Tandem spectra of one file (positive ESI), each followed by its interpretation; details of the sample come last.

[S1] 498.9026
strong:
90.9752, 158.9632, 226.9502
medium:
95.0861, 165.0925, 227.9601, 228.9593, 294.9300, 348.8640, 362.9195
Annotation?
Probably not a sample metabolite as such: salt cluster ion, C7H3O10F6Na6+. RT 0.3 min.

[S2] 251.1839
strong:
59.0492 [C3H7O+]
medium:
57.0336 [C3H5O+], 99.0802 [C6H11O+], 133.1002 [C10H13+], 136.0869, 137.0232, 138.0936, 146.0580, 147.0275, 218.0780
Best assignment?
Tentatively Tetrapropylene glycol, CC(O)COC(C)COC(C)COC(C)CO (C12H26O5, [M+H]+). RT 2.7 min.
Candidates for C12H26O5 [M+H]+, with the chance of each: Tetrapropylene glycol, CC(O)COC(C)COC(C)COC(C)CO 0.56; CC(O)COC(C)COCC(C)OCC(C)O 0.04; something else 0.40

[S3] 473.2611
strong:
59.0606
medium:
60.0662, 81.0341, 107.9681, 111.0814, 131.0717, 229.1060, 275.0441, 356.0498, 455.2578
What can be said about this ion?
Small ions: 81.0341 C5H5O+, 59.0606 C2H7N2+. RT 4.2 min.

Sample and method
Organism: Nepenthes x ventrata
MS platform: Bruker Daltonics maXis series
Material: pitcher tissue
Treatment: untreated (no prey)
Method: diluted 1:10 injection, positive mode
Extract: non-polar (MTBE)
Time: 0 h
Title: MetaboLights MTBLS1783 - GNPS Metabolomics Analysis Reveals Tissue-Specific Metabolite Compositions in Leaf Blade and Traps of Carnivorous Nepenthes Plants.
